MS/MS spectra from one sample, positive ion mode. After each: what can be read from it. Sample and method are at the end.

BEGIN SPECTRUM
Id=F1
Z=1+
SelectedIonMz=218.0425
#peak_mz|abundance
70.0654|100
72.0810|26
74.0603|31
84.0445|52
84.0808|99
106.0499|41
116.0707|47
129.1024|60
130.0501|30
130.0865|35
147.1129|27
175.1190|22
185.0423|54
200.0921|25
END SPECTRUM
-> Small ions: 130.0501 C5H8NO3+, 106.0499 C3H8NO3+, 84.0445 C4H6NO+, 74.0603 C3H8NO+. RT = 0.2 min

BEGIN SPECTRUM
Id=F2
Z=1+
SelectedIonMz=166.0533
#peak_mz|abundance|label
56.0500|24|C3H6N+
65.0060|9|CH5OS+
70.0654|7|C4H8N+
74.0239|100|C2H4NO2+
75.0265|27|
84.0809|8|C5H10N+
84.9598|14|
102.0550|18|C4H8NO2+
103.0390|19|C4H7O3+
120.0810|60|
121.0320|12|C4H9O2S+
123.0442|12|
149.0269|15|C5H9O3S+
166.0536|11|precursor
END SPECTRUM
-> [M+H]+ of C5H11NO3S; a weak lead is Methionine sulfoxide, C[S+]([O-])CCC(N)C(=O)O or something close to it. Estimated probability 0.67. RT = 0.3 min.
Chance of each structure for C5H11NO3S [M+H]+: 30% Methionine sulfoxide, C[S+]([O-])CCC(N)C(=O)O; 70% other

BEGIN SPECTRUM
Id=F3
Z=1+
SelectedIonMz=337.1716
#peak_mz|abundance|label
70.0654|36|C4H8N+
72.0811|36|C4H10N+
84.0445|11|C4H6NO+
84.0809|48|C5H10N+
86.0965|33|C5H12N+
110.0714|25|C5H8N3+
129.1024|39|C6H13N2O+
175.1079|19|C7H15N2O3+
207.1130|32|C11H15N2O2+
253.1182|100|
254.1218|15|
283.1285|12|
301.1394|27|
337.1719|19|precursor
END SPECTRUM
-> Composition C12H25N4O7+; not identified further. Another ion of the same compound would help confirm this. Estimated probability 0.91. RT = 0.3 min

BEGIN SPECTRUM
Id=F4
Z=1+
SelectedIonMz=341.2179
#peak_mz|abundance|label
70.0654|78|C4H8N+
84.0809|24|C5H10N+
86.0965|32|C5H12N+
110.0714|13|C5H8N3+
126.0552|10|C6H8NO2+
129.1024|23|C6H13N2O+
130.0866|11|C6H12NO2+
132.1022|31|C6H14NO2+
147.1130|26|C6H15N2O2+
195.0768|100|C9H11N2O3+
212.1032|34|C9H14N3O3+
226.1550|13|C11H20N3O2+
244.1655|54|C11H22N3O3+
341.2183|58|precursor
END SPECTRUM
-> Likely prolylprolyllysine, NCCCCC(NC(=O)C1CCCN1C(=O)C1CCCN1)C(=O)O or a close isomer (C16H28N4O4, [M+H]+). Likely class: Polypeptides. Estimated probability 0.76. RT = 0.4 min.
Chance of each structure for C16H28N4O4 [M+H]+: 76% prolylprolyllysine, NCCCCC(NC(=O)C1CCCN1C(=O)C1CCCN1)C(=O)O; 24% other

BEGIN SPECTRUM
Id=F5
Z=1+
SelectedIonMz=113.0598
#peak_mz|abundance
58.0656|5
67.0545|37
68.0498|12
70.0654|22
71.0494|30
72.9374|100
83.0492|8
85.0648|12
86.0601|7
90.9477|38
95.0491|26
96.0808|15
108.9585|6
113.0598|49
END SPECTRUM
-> Mass differences fit H2O to 95.0491, CO to 85.0648, C2H2O to 71.0494, CH2O2 to 67.0545. Small ions: 95.0491 C6H7O+, 85.0648 C5H9O+, 83.0492 C5H7O+, 71.0494 C4H7O+, 68.0498 C4H6N+, 67.0545 C5H7+. RT = 0.4 min

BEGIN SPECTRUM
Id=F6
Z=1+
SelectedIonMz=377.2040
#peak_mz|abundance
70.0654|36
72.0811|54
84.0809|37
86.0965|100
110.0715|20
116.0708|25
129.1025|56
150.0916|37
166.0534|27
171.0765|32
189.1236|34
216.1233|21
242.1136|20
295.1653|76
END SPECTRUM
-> Small ions: 171.0765 C7H11N2O3+, 150.0916 C9H12NO+, 129.1025 C6H13N2O+, 116.0708 C5H10NO2+, 110.0715 C5H8N3+, 86.0965 C5H12N+, 84.0809 C5H10N+, 72.0811 C4H10N+, 70.0654 C4H8N+. RT = 0.5 min

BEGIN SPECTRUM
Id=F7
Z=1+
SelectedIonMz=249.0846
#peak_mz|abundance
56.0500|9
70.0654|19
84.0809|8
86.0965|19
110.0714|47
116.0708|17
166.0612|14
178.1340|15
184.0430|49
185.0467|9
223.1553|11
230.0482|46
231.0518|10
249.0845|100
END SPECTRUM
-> Composition C10H14N2NaO4+; not identified further. Another ion of the same compound would help confirm this. RT = 0.6 min

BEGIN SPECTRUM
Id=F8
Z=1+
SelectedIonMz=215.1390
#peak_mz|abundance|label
70.0654|71|C4H8N+
72.0811|32|C4H10N+
81.0336|19|C5H5O+
85.0397|21|C3H5N2O+
86.0965|60|C5H12N+
116.0708|23|C5H10NO2+
129.1024|16|C6H13N2O+
141.0661|38|C6H9N2O2+
141.1025|48|C7H13N2O+
141.1389|15|C8H17N2+
169.1337|88|C9H17N2O+
197.1289|47|C10H17N2O2+
198.0666|100|
215.1390|56|precursor
END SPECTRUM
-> Ion C10H19N2O3+, likely [M+H]+ of C10H18N2O3; structure open. Estimated probability 0.98. RT = 0.8 min.
Chance of each structure for C10H18N2O3 [M+H]+: 10% 3-butan-2-yl-6-(1-hydroxyethyl)piperazine-2,5-dione, CCC(C)C1NC(=O)C(C(C)O)NC1=O (in silico); 6% CC(C)CC1NC(=O)C(C(C)O)NC1=O; 84% other

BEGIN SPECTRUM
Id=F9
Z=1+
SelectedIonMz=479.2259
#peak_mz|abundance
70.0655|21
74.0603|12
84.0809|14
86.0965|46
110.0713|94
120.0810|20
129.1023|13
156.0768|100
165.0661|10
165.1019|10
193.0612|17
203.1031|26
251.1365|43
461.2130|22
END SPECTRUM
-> Small ions: 156.0768 C6H10N3O2+, 129.1023 C6H13N2O+, 120.0810 C8H10N+, 110.0713 C5H8N3+, 86.0965 C5H12N+, 84.0809 C5H10N+, 74.0603 C3H8NO+, 70.0655 C4H8N+. RT = 0.8 min

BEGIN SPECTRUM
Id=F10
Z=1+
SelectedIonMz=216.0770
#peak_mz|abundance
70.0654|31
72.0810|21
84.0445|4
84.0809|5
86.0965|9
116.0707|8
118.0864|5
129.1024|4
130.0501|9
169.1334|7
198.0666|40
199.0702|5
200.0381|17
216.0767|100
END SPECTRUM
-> Ion C11H10N3O2+, likely [M+H]+ of C11H9N3O2; structure open. RT = 0.8 min

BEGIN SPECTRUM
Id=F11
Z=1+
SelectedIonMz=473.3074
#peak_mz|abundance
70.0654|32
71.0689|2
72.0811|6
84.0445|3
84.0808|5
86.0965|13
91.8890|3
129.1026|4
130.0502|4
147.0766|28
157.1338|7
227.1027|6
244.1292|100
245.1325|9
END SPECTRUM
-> Small ions: 157.1338 C8H17N2O+, 147.0766 C5H11N2O3+, 86.0965 C5H12N+, 84.0808 C5H10N+, 72.0811 C4H10N+, 70.0654 C4H8N+. RT = 1.0 min

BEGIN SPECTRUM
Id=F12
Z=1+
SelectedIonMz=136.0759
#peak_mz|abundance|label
55.9349|11|
58.9562|10|
61.0422|10|
65.0269|13|C4H3N+•
69.9815|12|
81.0701|15|C6H9+
88.9688|15|
91.0542|100|C7H7+
104.9451|12|
119.0496|43|C8H7O+
128.9513|37|
136.0760|59|precursor
END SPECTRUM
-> Composition C8H10NO+; not identified further. This scan alone may not settle the call. Estimated probability 0.98. RT = 1.7 min

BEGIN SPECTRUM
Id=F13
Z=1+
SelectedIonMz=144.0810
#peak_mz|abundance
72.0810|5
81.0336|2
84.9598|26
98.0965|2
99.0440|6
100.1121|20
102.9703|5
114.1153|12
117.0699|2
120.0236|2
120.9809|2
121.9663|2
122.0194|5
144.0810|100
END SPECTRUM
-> Best ion formula, uncertain: C10H10N+. Another ion of the same compound would help confirm this. RT = 1.9 min

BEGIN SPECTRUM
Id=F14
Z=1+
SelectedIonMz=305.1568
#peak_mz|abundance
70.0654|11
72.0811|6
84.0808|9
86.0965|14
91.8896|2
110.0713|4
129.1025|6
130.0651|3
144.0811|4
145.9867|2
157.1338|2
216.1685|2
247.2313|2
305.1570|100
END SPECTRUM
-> Ranked ion formulas (unconfirmed): C10H21N6O5+ (score 0.73, explains 71%). The first would be C10H20N6O5 as [M+H]+. Under C10H21N6O5+: assigned ions: 157.1338 C8H17N2O+, 129.1025 C6H13N2O+, 110.0713 C5H8N3+, 86.0965 C5H12N+, 84.0808 C5H10N+, 72.0811 C4H10N+, 70.0654 C4H8N+. RT = 1.9 min

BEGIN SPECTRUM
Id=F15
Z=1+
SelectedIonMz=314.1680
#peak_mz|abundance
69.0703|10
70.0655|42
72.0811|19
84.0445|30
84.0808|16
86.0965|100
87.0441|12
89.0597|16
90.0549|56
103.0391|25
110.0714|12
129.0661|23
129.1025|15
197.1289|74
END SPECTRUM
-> Small ions: 129.1025 C6H13N2O+, 129.0661 C5H9N2O2+, 110.0714 C5H8N3+, 103.0391 C4H7O3+, 90.0549 C3H8NO2+, 89.0597 C4H9O2+, 87.0441 C4H7O2+, 86.0965 C5H12N+, 84.0808 C5H10N+, 84.0445 C4H6NO+, 72.0811 C4H10N+, 70.0655 C4H8N+, 69.0703 C5H9+. RT = 2.0 min

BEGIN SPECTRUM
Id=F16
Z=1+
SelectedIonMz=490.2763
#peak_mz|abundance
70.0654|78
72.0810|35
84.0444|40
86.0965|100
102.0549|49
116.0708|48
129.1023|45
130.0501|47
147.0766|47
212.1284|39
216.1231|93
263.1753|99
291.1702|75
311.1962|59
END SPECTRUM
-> Small ions: 147.0766 C5H11N2O3+, 130.0501 C5H8NO3+, 129.1023 C6H13N2O+, 116.0708 C5H10NO2+, 102.0549 C4H8NO2+, 86.0965 C5H12N+, 84.0444 C4H6NO+, 72.0810 C4H10N+, 70.0654 C4H8N+. Ranked ion formulas (unconfirmed): C22H40N3O9+ (score 0.31, explains 94%). RT = 2.0 min

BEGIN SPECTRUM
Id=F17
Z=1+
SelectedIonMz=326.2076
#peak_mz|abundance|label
70.0654|100|C4H8N+
72.0810|6|C4H10N+
84.0445|9|C4H6NO+
84.0808|8|C5H10N+
86.0965|29|C5H12N+
110.0714|9|C5H8N3+
116.0707|44|C5H10NO2+
129.1024|7|C6H13N2O+
183.1495|62|C10H19N2O+
184.1529|7|
185.1652|8|C10H21N2O+
211.1443|34|C11H19N2O2+
212.1478|6|
213.1599|5|C11H21N2O2+
END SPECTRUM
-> [M+H]+ of C16H27N3O4; a weak lead is Pro-Ile-Pro, CCC(C)C(NC(=O)C1CCCN1)C(=O)N1CCCC1C(=O)O or something close to it. Estimated probability 0.50. RT = 2.1 min.
Chance of each structure for C16H27N3O4 [M+H]+: 39% Pro-Ile-Pro, CCC(C)C(NC(=O)C1CCCN1)C(=O)N1CCCC1C(=O)O; 7% Pro-Leu-Pro, CC(C)CC(NC(=O)C1CCCN1)C(=O)N1CCCC1C(=O)O; 4% Ile-Pro-Pro, CCC(C)C(N)C(=O)N1CCCC1C(=O)N1CCCC1C(=O)O; 50% other

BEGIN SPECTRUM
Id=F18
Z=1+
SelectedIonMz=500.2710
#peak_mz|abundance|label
70.0654|60|C4H8N+
71.0687|3|
72.0810|3|
84.0444|7|C4H6NO+
84.0809|3|
86.0965|10|C5H12N+
101.0710|2|
102.0550|2|
129.1023|4|
169.1337|6|C9H17N2O+
197.1287|2|
215.1390|100|C10H19N2O3+
216.1424|10|
241.0818|2|
END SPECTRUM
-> Best ion formula, uncertain: C22H38N5O8+. Likely class: Polypeptides. Estimated probability 0.82. RT = 2.1 min

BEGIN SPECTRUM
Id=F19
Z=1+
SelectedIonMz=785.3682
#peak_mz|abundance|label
70.0654|100|C4H8N+
72.0812|12|C4H10N+
84.0446|15|C4H6NO+
86.0967|28|C5H12N+
91.8900|12|
98.0602|10|C5H8NO+
110.0718|11|C5H8N3+
126.0556|8|C6H8NO2+
129.1027|16|C6H13N2O+
167.1606|7|
227.1029|17|C10H15N2O4+
324.1563|12|
456.7490|8|
544.4949|8|
END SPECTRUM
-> Ion C33H53N8O14+, likely [M+H]+ of C33H52N8O14; structure open. Likely class: Polypeptides. This scan alone may not settle the call. Estimated probability 0.90. RT = 2.2 min.
Chance of each structure for C33H52N8O14 [M+H]+: 8% CC(C)CC(NC(=O)C(CCC(=O)O)NC(=O)C1CCCN1C(=O)C1CCCN1C(=O)C(CO)NC(=O)C(N)CCC(=O)O)C(=O)NC(CC(N)=O)C(=O)O (in silico); 3% CCC(C)C(NC(=O)C(CCC(=O)O)NC(=O)C1CCCN1C(=O)C1CCCN1C(=O)C(CO)NC(=O)C(N)CCC(=O)O)C(=O)NC(CC(N)=O)C(=O)O (in silico); 89% other

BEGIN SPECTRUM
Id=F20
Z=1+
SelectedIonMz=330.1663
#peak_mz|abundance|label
60.0448|7|C2H6NO+
70.0654|22|C4H8N+
72.0810|7|C4H10N+
84.0445|10|C4H6NO+
84.0808|5|C5H10N+
86.0965|100|C5H12N+
87.0998|6|
126.0552|14|C6H8NO2+
129.1024|9|C6H13N2O+
132.1022|53|C6H14NO2+
171.0765|10|C7H11N2O3+
181.0610|5|C8H9N2O3+
199.0720|5|C8H11N2O4+
219.1340|6|C9H19N2O4+
END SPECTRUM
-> Ion C14H24N3O6+, likely [M+H]+ of C14H23N3O6; structure open. Likely class: Carboxylic acids and derivatives. Estimated probability 0.75. RT = 2.3 min.
Chance of each structure for C14H23N3O6 [M+H]+: 7% CC(C)CC(NC(=O)C(CO)NC(=O)C1CCC(=O)N1)C(=O)O (in silico); 7% CCC(C)C(NC(=O)C(CO)NC(=O)C1CCC(=O)N1)C(=O)O (in silico); 86% other

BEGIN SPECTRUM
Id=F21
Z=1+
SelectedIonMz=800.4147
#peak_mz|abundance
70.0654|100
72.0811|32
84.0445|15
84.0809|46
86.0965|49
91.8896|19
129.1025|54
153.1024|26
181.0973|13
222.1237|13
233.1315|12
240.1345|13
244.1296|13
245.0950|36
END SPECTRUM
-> Small ions: 153.1024 C8H13N2O+, 129.1025 C6H13N2O+, 86.0965 C5H12N+, 84.0809 C5H10N+, 84.0445 C4H6NO+, 72.0811 C4H10N+, 70.0654 C4H8N+. RT = 2.3 min

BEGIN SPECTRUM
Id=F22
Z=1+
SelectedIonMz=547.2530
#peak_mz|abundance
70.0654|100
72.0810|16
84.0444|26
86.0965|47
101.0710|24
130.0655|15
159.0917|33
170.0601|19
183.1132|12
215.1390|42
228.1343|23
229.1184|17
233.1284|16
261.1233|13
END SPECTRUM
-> Small ions: 159.0917 C10H11N2+, 130.0655 C9H8N+, 101.0710 C4H9N2O+, 86.0965 C5H12N+, 84.0444 C4H6NO+, 72.0810 C4H10N+, 70.0654 C4H8N+. RT = 2.4 min

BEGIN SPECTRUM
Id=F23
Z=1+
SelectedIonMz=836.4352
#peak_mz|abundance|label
70.0654|100|C4H8N+
72.0811|16|C4H10N+
84.0811|20|C5H10N+
86.0966|37|C5H12N+
91.8879|12|
91.8908|13|
101.0712|11|C4H9N2O+
129.1031|10|C6H13N2O+
136.0760|12|C8H10NO+
217.0822|8|C8H13N2O5+
227.1021|9|C10H15N2O4+
244.1301|20|
278.1498|9|C14H20N3O3+
733.0397|9|
END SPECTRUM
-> Best ion formula, uncertain: C46H58N7O8+. Estimated probability 0.79. RT = 2.5 min

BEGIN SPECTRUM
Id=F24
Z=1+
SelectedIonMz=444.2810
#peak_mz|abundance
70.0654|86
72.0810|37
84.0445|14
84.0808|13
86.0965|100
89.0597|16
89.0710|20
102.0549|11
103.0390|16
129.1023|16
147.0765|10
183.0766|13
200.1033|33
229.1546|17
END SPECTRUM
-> Small ions: 147.0765 C5H11N2O3+, 129.1023 C6H13N2O+, 103.0390 C4H7O3+, 102.0549 C4H8NO2+, 89.0710 C3H9N2O+, 89.0597 C4H9O2+, 86.0965 C5H12N+, 84.0808 C5H10N+, 84.0445 C4H6NO+, 72.0810 C4H10N+, 70.0654 C4H8N+. Ranked ion formulas (unconfirmed): C20H38N5O6+ (score 0.09, explains 97%). RT = 2.5 min

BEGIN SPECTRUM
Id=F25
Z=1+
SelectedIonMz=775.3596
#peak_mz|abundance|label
70.0654|100|C4H8N+
72.0811|11|C4H10N+
84.0446|14|C4H6NO+
86.0965|29|C5H12N+
102.0551|10|C4H8NO2+
110.0714|11|C5H8N3+
129.1026|21|C6H13N2O+
136.0761|17|C8H10NO+
192.0659|12|C10H10NO3+
197.1295|15|
203.1029|37|C8H15N2O4+
220.0604|12|
243.1342|7|C11H19N2O4+
259.0922|9|
END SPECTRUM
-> Ion C33H52N8NaO12+, likely [M+Na]+ of C33H52N8O12; structure open. Another ion of the same compound would help confirm this. Estimated probability 0.73. RT = 2.8 min

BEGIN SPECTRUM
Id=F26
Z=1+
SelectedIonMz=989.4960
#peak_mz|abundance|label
70.0654|86|C4H8N+
86.0966|13|C5H12N+
87.0555|6|C3H7N2O+
120.0809|10|C8H10N+
167.0815|8|C8H11N2O2+
183.1495|5|C10H19N2O+
184.1082|7|C8H14N3O2+
195.0769|8|C9H11N2O3+
207.1134|30|C11H15N2O2+
212.1030|31|C9H14N3O3+
229.1547|100|C11H21N2O3+
230.1578|8|
235.1074|8|C12H15N2O3+
440.2499|14|
END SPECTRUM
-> Best ion formula, uncertain: C45H69N10O15+. Estimated probability 0.81. RT = 3.0 min

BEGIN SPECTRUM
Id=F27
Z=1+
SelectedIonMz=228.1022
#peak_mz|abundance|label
70.0654|37|C4H8N+
72.0811|10|
86.0964|8|
91.8879|21|
91.8910|11|
105.0700|18|C8H9+
107.0856|10|C8H11+
113.0599|8|C6H9O2+
165.0699|9|C13H9+
180.0811|8|C13H10N+
181.0975|24|
182.0969|65|C13H12N+
211.1084|8|
228.1020|100|precursor
END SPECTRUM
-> Best ion formula, uncertain: C14H14NO2+. Estimated probability 0.79. RT = 3.4 min

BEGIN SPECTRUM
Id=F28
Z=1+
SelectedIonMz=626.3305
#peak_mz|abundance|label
70.0653|85|C4H8N+
89.0598|21|
91.8897|17|
116.0707|27|C5H10NO2+
183.1494|95|C10H19N2O+
184.1530|16|
199.1329|36|C11H19O3+
206.0564|21|C9H8N3O3+
211.1443|72|C11H19N2O2+
212.1476|14|
273.1344|100|
301.1293|62|
326.2076|19|C16H28N3O4+
398.1822|15|C20H24N5O4+
END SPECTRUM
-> Ion C31H44N7O7+, likely [M+H]+ of C31H43N7O7; structure open. Estimated probability 0.81. RT = 3.8 min

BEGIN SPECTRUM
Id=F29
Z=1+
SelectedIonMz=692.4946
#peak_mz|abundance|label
69.0702|4|
81.0700|3|
83.0856|3|
87.0441|6|C4H7O2+
89.0597|12|C4H9O2+
95.0855|4|
99.0441|5|C5H7O2+
111.0442|5|C6H7O2+
133.0862|5|C6H13O3+
155.0702|3|
227.2008|3|
283.2631|2|
309.2788|100|C20H37O2+
310.2821|22|
END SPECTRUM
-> Best ion formula, uncertain: C34H71NNaO11+. Another ion of the same compound would help confirm this. Estimated probability 0.87. RT = 6.9 min

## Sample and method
Source: Lactobacillus plantarum
Instrument: Q Exactive
Preparation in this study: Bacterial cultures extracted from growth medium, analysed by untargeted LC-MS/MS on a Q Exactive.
This injection: material: bacterial culture; strain: G000203855 | Lactiplantibacillus plantarum ATCC BAA 793; time: 72 h; treatment: no bile acids (control)
Study: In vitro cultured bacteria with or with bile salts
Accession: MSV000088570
